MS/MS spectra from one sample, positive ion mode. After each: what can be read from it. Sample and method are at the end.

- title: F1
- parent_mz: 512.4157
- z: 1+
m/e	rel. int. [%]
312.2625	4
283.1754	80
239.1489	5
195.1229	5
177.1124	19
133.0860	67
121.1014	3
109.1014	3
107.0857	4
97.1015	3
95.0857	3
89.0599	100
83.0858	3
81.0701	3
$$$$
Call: Ion C26H58NO8+, likely [M+NH4]+ of C26H54O8; structure open. (p = 0.79). Elutes at 581 s.
Peaks: m/z 89.0599 C4H9O2+; m/z 107.0857 C8H11+; m/z 133.0860 C6H13O3+; m/z 177.1124 C8H17O4+; m/z 195.1229 C8H19O5+; m/z 239.1489 C10H23O6+; m/z 283.1754 C12H27O7+
Ranked candidates for C26H54O8 [M+NH4]+: 0.05 CCCCCCCCCCCCC(O)COCCOCCOCCOCCOCCOCCO; 0.05 Dodecylheptaglycol, CCCCCCCCCCCCOCCOCCOCCOCCOCCOCCOCCO; 0.90 none of these

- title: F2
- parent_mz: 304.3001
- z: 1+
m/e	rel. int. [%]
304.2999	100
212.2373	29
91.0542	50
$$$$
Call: [M]+ of C21H38N: Benzododecinium, CCCCCCCCCCCC[N+](C)(C)Cc1ccccc1, or an isomer much like it. Class: Benzene and substituted derivatives. (p = 0.97). Elutes at 580 s.
Peaks: m/z 91.0542 C7H7+; m/z 212.2373 C14H30N+ loss of C7H8; m/z 304.2999 precursor
Ranked candidates for C21H38N [M]+: 0.97 Benzododecinium, CCCCCCCCCCCC[N+](C)(C)Cc1ccccc1; 0.03 none of these

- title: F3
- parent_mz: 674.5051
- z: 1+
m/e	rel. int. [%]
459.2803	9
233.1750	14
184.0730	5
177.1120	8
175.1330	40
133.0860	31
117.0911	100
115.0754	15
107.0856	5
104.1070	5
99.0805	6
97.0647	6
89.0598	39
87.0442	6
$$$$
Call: [M+NH4]+ of C33H68O12; probably PPG (11), CC(O)COC(C)COC(C)COC(C)COC(C)COC(C)COC(C)COC(C)COC(C)COC(C)COC(C)CO or a near isomer. (p = 0.74). Elutes at 565 s.
Peaks: m/z 87.0442 C4H7O2+; m/z 89.0598 C4H9O2+; m/z 97.0647 C6H9O+; m/z 99.0805 C6H11O+; m/z 107.0856 C8H11+; m/z 115.0754 C6H11O2+; m/z 117.0911 C6H13O2+; m/z 133.0860 C6H13O3+; m/z 175.1330 C9H19O3+; m/z 177.1120 C8H17O4+; m/z 233.1750 C12H25O4+; m/z 459.2803 C20H43O11+
Ranked candidates for C33H68O12 [M+NH4]+: 0.49 PPG (11), CC(O)COC(C)COC(C)COC(C)COC(C)COC(C)COC(C)COC(C)COC(C)COC(C)COC(C)CO; 0.51 none of these

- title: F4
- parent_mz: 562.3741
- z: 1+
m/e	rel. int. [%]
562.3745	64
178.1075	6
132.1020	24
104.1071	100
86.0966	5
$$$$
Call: Best ion formula, uncertain: C32H52NO7+. (p = 0.85). Elutes at 581 s.
Peaks: m/z 86.0966 C5H12N+; m/z 104.1071 C5H14NO+; m/z 132.1020 C6H14NO2+; m/z 178.1075 C7H16NO4+; m/z 562.3745 precursor

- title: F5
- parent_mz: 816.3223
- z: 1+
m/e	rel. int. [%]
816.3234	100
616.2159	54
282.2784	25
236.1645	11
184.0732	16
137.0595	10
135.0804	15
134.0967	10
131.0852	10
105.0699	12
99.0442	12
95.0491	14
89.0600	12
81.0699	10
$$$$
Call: Low-mass fragments fit 135.0804 C9H11O+, 134.0967 C9H12N+, 131.0852 C10H11+, 105.0699 C8H9+, 99.0442 C5H7O2+, 95.0491 C6H7O+, 89.0600 C4H9O2+, 81.0699 C6H9+. Possible markers: 89.0600 (polyethylene glycol unit). No confident formula. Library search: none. Elutes at 566 s.

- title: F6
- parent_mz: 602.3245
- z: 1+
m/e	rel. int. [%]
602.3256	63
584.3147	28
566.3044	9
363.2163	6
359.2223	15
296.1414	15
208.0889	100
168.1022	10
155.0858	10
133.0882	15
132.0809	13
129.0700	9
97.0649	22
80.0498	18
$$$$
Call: Mass differences fit H2O to 584.3147. Candidate ion formulas, none certain: C33H49NO7P+ (94% of fragment height). Under C33H49NO7P+: peaks explained: 584.3147 C33H47NO6P+, 566.3044 C33H45NO5P+, 359.2223 C22H31O4+, 296.1414 C15H23NO3P+, 168.1022 C9H14NO2+, 155.0858 C12H11+, 132.0809 C9H10N+, 129.0700 C10H9+, 97.0649 C6H9O+, 80.0498 C5H6N+. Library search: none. Elutes at 573 s.

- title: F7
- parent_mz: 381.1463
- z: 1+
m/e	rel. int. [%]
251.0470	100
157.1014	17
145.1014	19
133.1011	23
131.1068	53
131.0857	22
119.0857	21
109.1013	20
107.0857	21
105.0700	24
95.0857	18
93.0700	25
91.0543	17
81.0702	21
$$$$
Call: Low-mass fragments fit 157.1014 C12H13+, 145.1014 C11H13+, 133.1011 C10H13+, 131.1068 C7H15O2+, 131.0857 C10H11+, 119.0857 C9H11+, 109.1013 C8H13+, 107.0857 C8H11+, 105.0700 C8H9+, 95.0857 C7H11+, 93.0700 C7H9+, 91.0543 C7H7+, 81.0702 C6H9+. Possible markers: 91.0543 (benzyl or tropylium). Candidate ion formulas, none certain: C19H26O6P+ (100% of fragment height). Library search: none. Elutes at 587 s.

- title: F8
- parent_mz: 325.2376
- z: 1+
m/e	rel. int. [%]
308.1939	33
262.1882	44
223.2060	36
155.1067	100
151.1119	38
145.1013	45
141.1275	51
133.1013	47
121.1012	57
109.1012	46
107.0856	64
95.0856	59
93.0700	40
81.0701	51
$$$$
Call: Ion C19H33O4+, likely [M+H]+ of C19H32O4; structure open. (p = 0.84). Elutes at 580 s.
Peaks: m/z 81.0701 C6H9+; m/z 93.0700 C7H9+; m/z 95.0856 C7H11+; m/z 107.0856 C8H11+; m/z 109.1012 C8H13+; m/z 121.1012 C9H13+; m/z 133.1013 C10H13+ loss of C9H20O4; m/z 141.1275 C9H17O+ loss of C10H16O3; m/z 145.1013 C11H13+ loss of C8H20O4; m/z 151.1119 C10H15O+ loss of C9H18O3; m/z 155.1067 C9H15O2+ loss of C10H18O2; m/z 223.2060 C15H27O+ loss of C4H6O3

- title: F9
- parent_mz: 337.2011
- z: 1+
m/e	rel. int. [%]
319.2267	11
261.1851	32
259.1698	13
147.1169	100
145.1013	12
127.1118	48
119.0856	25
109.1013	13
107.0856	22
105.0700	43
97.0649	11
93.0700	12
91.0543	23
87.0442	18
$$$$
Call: Ion C19H29O5+, likely [M+H]+ of C19H28O5; structure open. (p = 0.72). Elutes at 585 s.
Peaks: m/z 87.0442 C4H7O2+; m/z 91.0543 C7H7+; m/z 93.0700 C7H9+; m/z 97.0649 C6H9O+; m/z 105.0700 C8H9+; m/z 107.0856 C8H11+; m/z 109.1013 C8H13+; m/z 119.0856 C9H11+; m/z 127.1118 C8H15O+; m/z 145.1013 C11H13+ loss of C8H16O5; m/z 147.1169 C11H15+ loss of C8H14O5; m/z 259.1698 C17H23O2+ loss of C2H6O3; m/z 261.1851 C17H25O2+ loss of C2H4O3

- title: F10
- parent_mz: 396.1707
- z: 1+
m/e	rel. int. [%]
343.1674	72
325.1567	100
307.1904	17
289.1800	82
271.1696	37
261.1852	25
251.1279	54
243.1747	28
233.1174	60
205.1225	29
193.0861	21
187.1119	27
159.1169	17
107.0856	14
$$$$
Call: Best ion formula, uncertain: C18H32Cl2NO4+. (p = 0.80). Elutes at 589 s.
Peaks: m/z 107.0856 C8H11+; m/z 159.1169 C12H15+; m/z 187.1119 C13H15O+; m/z 193.0861 C11H13O3+; m/z 205.1225 C13H17O2+ loss of C5H15Cl2NO2; m/z 243.1747 C17H23O+ loss of CH9Cl2NO3; m/z 261.1852 C17H25O2+ loss of CH7Cl2NO2

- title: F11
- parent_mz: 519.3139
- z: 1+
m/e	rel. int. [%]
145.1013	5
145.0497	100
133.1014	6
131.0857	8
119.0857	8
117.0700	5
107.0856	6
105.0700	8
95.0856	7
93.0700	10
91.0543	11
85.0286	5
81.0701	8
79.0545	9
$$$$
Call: Candidate ion formulas, none certain: C30H47O5S+ (100% of fragment height). Top candidate: [M+H]+ of C30H46O5S. Under C30H47O5S+: assigned ions: 145.1013 C11H13+, 145.0497 C6H9O4+, 133.1014 C10H13+, 131.0857 C10H11+, 119.0857 C9H11+, 117.0700 C9H9+, 107.0856 C8H11+, 105.0700 C8H9+, 95.0856 C7H11+, 93.0700 C7H9+, 91.0543 C7H7+, 85.0286 C4H5O2+, 81.0701 C6H9+, 79.0545 C6H7+. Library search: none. Elutes at 586 s.

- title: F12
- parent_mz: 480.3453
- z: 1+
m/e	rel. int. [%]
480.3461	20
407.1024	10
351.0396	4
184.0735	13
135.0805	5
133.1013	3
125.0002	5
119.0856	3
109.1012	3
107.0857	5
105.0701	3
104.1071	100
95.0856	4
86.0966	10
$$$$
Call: Probably LPC O-16:1, C24H50NO6P, as [M+H]+. (p = 0.76). Elutes at 588 s.
Peaks: m/z 86.0966 C5H12N+; m/z 104.1071 C5H14NO+; m/z 107.0857 C8H11+; m/z 125.0002 C2H6O4P+; m/z 135.0805 C9H11O+; m/z 184.0735 C5H15NO4P+; m/z 480.3461 precursor

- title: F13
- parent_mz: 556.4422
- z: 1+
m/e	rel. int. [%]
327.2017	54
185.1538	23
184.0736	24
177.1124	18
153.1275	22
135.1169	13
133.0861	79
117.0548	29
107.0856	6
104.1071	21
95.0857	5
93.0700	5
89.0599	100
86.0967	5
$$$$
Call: Best ion formula, uncertain: C28H62NO9+. (p = 0.90). Elutes at 586 s.
Peaks: m/z 89.0599 C4H9O2+; m/z 93.0700 C7H9+; m/z 95.0857 C7H11+; m/z 107.0856 C8H11+; m/z 117.0548 C5H9O3+; m/z 133.0861 C6H13O3+; m/z 135.1169 C10H15+; m/z 153.1275 C10H17O+; m/z 177.1124 C8H17O4+; m/z 184.0736 C9H12O4+•; m/z 185.1538 C11H21O2+; m/z 327.2017 C14H31O8+

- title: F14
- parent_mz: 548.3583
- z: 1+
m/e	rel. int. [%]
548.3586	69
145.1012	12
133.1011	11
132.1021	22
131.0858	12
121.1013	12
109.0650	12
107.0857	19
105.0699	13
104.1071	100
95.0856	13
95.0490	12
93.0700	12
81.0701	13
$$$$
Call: Best ion formula, uncertain: C31H50NO7+. Another ion of the same compound would help confirm this. (p = 0.64). Elutes at 578 s.
Peaks: m/z 81.0701 C6H9+; m/z 93.0700 C7H9+; m/z 95.0490 C6H7O+; m/z 95.0856 C7H11+; m/z 104.1071 C5H14NO+; m/z 105.0699 C8H9+; m/z 107.0857 C8H11+; m/z 109.0650 C7H9O+; m/z 121.1013 C9H13+; m/z 131.0858 C10H11+; m/z 132.1021 C6H14NO2+; m/z 133.1011 C10H13+; m/z 145.1012 C11H13+; m/z 548.3586 precursor

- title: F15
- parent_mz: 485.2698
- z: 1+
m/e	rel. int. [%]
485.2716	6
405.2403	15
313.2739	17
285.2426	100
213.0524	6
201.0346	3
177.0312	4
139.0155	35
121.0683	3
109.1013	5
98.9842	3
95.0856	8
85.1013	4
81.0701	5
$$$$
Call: Low-mass fragments fit 95.0856 C7H11+, 81.0701 C6H9+. No confident formula. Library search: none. Elutes at 569 s.

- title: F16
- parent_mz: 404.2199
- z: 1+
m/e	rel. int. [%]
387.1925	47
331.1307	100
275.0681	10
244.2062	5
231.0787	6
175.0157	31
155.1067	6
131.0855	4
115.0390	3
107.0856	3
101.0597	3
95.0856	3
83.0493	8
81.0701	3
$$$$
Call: Likely metal adduct ion. (p = 0.57). Elutes at 567 s.

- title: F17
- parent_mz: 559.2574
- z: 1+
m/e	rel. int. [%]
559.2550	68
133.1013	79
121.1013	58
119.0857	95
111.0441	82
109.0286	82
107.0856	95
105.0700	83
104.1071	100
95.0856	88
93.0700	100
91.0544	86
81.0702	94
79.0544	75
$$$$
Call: Low-mass fragments fit 133.1013 C10H13+, 121.1013 C9H13+, 119.0857 C9H11+, 111.0441 C6H7O2+, 109.0286 C6H5O2+, 107.0856 C8H11+, 105.0700 C8H9+, 104.1071 C5H14NO+, 95.0856 C7H11+, 93.0700 C7H9+, 91.0544 C7H7+, 81.0702 C6H9+, 79.0544 C6H7+. Possible markers: 104.1071 (choline), 91.0544 (benzyl or tropylium). No confident formula. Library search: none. Elutes at 585 s.

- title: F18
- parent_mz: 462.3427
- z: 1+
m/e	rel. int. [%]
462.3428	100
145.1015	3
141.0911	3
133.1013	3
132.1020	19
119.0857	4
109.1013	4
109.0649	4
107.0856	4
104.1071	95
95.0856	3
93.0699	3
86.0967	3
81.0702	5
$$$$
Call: Tentatively LDGCC 14:0, CCCCCCCCCCCCCC(=O)OCC(O)COC(OCC[N+](C)(C)C)C(=O)[O-] or a related isomer (C24H47NO7, [M+H]+). (p = 0.64). Elutes at 573 s.
Peaks: m/z 81.0702 C6H9+; m/z 104.1071 C5H14NO+; m/z 107.0856 C8H11+; m/z 109.1013 C8H13+; m/z 119.0857 C9H11+; m/z 132.1020 C6H14NO2+; m/z 462.3428 precursor
Ranked candidates for C24H47NO7 [M+H]+: 0.43 LDGCC 14:0, CCCCCCCCCCCCCC(=O)OCC(O)COC(OCC[N+](C)(C)C)C(=O)[O-]; 0.57 none of these

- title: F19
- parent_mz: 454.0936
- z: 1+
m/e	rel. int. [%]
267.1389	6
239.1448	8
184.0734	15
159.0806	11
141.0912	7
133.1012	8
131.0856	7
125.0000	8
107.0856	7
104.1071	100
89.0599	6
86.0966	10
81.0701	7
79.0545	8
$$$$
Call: Low-mass fragments fit 141.0912 C8H13O2+, 133.1012 C10H13+, 131.0856 C10H11+, 107.0856 C8H11+, 104.1071 C5H14NO+, 89.0599 C4H9O2+, 86.0966 C5H12N+, 81.0701 C6H9+, 79.0545 C6H7+. Possible markers: 104.1071 (choline). No confident formula. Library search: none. Elutes at 575 s.

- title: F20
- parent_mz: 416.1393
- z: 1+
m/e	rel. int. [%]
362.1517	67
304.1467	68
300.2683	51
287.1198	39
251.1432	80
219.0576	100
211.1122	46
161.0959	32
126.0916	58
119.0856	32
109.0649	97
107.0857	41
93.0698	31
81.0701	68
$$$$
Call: Ion C20H28Cl2NO4+, likely [M+H]+ of C20H27Cl2NO4; structure open. (p = 0.82). Elutes at 567 s.
Peaks: m/z 81.0701 C6H9+; m/z 93.0698 C7H9+; m/z 107.0857 C8H11+; m/z 109.0649 C7H9O+; m/z 119.0856 C9H11+; m/z 126.0916 C7H12NO+; m/z 161.0959 C11H13O+; m/z 211.1122 C15H15O+; m/z 219.0576 C13H12ClO+ loss of C7H16ClNO3; m/z 251.1432 C18H19O+ loss of C2H9Cl2NO3; m/z 287.1198 C18H20ClO+ loss of C2H8ClNO3; m/z 304.1467 C18H23ClNO+ loss of C2H5ClO3; m/z 362.1517 C20H25ClNO3+ loss of H3ClO

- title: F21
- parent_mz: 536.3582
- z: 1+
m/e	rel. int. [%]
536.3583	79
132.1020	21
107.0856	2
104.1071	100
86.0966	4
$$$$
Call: Best ion formula, uncertain: C30H50NO7+. A better scan would help confirm this. (p = 0.87). Elutes at 574 s.
Peaks: m/z 104.1071 C5H14NO+; m/z 132.1020 C6H14NO2+; m/z 536.3583 precursor

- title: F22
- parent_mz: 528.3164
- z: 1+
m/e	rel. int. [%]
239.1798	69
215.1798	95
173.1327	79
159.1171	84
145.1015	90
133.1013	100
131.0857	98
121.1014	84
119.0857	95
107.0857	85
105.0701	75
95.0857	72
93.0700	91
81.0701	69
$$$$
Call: Best ion formula, uncertain: C27H46NO9+. (p = 0.60). Elutes at 577 s.
Peaks: m/z 81.0701 C6H9+; m/z 93.0700 C7H9+; m/z 95.0857 C7H11+; m/z 105.0701 C8H9+; m/z 107.0857 C8H11+; m/z 119.0857 C9H11+; m/z 121.1014 C9H13+; m/z 131.0857 C10H11+; m/z 133.1013 C10H13+; m/z 145.1015 C11H13+; m/z 159.1171 C12H15+; m/z 173.1327 C13H17+; m/z 215.1798 C16H23+; m/z 239.1798 C18H23+

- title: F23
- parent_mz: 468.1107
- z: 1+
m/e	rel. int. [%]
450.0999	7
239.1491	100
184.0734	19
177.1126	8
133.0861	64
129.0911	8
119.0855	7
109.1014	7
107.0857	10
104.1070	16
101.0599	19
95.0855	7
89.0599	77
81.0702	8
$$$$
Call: Candidate ion formulas, none certain: C16H26N3O9S2+ (100% of fragment height). Under C16H26N3O9S2+: peaks explained: 450.0999 C16H24N3O8S2+, 239.1491 C10H23O6+, 177.1126 C8H17O4+, 133.0861 C6H13O3+, 129.0911 C7H13O2+, 119.0855 C9H11+, 109.1014 C8H13+, 107.0857 C8H11+, 104.1070 C5H14NO+, 101.0599 C5H9O2+, 95.0855 C7H11+, 89.0599 C4H9O2+, 81.0702 C6H9+. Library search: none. Elutes at 576 s.

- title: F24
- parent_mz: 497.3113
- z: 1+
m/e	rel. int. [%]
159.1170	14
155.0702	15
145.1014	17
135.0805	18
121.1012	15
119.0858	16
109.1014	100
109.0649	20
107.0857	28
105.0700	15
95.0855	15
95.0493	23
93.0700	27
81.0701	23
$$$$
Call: Ion C27H45O8+, likely [M+H]+ of C27H44O8; structure open. (p = 0.83). Elutes at 571 s.
Peaks: m/z 81.0701 C6H9+; m/z 93.0700 C7H9+; m/z 95.0493 C6H7O+; m/z 95.0855 C7H11+; m/z 105.0700 C8H9+; m/z 107.0857 C8H11+; m/z 109.0649 C7H9O+; m/z 109.1014 C8H13+; m/z 119.0858 C9H11+; m/z 121.1012 C9H13+; m/z 135.0805 C9H11O+; m/z 145.1014 C11H13+; m/z 155.0702 C8H11O3+; m/z 159.1170 C12H15+

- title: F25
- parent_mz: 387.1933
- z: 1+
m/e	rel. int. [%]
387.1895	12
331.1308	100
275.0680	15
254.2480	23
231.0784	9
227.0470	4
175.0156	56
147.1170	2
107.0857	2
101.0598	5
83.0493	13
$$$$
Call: Ion C21H27N2O5+, likely [M+H]+ of C21H26N2O5; structure open. Elutes at 567 s.

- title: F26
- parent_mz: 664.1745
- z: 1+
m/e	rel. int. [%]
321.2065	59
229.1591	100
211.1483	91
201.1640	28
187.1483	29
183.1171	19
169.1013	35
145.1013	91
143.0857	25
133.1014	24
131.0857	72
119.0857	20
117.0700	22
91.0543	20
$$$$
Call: Low-mass fragments fit 169.1013 C13H13+, 145.1013 C11H13+, 143.0857 C11H11+, 133.1014 C10H13+, 131.0857 C10H11+, 119.0857 C9H11+, 117.0700 C9H9+, 91.0543 C7H7+. Possible markers: 91.0543 (benzyl or tropylium). No confident formula. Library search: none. Elutes at 574 s.

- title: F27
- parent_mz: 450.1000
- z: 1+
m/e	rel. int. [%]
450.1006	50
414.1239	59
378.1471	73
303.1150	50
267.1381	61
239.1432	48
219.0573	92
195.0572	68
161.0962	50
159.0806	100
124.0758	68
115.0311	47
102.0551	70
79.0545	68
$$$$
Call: Mass differences fit HCl to 414.1239. Low-mass fragments fit 124.0758 C7H10NO+, 102.0551 C4H8NO2+, 79.0545 C6H7+. No confident formula. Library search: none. Elutes at 575 s.

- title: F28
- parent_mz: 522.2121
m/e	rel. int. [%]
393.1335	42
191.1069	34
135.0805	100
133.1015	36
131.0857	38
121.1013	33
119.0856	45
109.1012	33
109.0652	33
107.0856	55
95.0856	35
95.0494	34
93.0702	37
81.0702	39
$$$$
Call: Best ion formula, uncertain: C29H32NO8+. (p = 0.75). Elutes at 577 s.
Peaks: m/z 81.0702 C6H9+; m/z 93.0702 C7H9+; m/z 95.0494 C6H7O+; m/z 95.0856 C7H11+; m/z 107.0856 C8H11+; m/z 109.0652 C7H9O+; m/z 109.1012 C8H13+; m/z 119.0856 C9H11+; m/z 121.1013 C9H13+; m/z 131.0857 C10H11+; m/z 133.1015 C10H13+; m/z 135.0805 C9H11O+; m/z 191.1069 C12H15O2+; m/z 393.1335 C23H21O6+ loss of C6H11NO2

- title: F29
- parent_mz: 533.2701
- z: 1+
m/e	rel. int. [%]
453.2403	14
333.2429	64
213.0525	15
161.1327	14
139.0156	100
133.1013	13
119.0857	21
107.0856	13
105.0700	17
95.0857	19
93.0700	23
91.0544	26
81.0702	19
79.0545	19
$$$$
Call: Low-mass fragments fit 161.1327 C12H17+, 133.1013 C10H13+, 119.0857 C9H11+, 107.0856 C8H11+, 105.0700 C8H9+, 95.0857 C7H11+, 93.0700 C7H9+, 91.0544 C7H7+, 81.0702 C6H9+, 79.0545 C6H7+. Possible markers: 91.0544 (benzyl or tropylium). Candidate ion formulas, none certain: C26H46O7PS+ (100% of fragment height). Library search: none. Elutes at 559 s.

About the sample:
Source given for the study: Ocean Environmental Samples
Acquired on: Q Exactive
Sample metadata: method: Q Exactive
Data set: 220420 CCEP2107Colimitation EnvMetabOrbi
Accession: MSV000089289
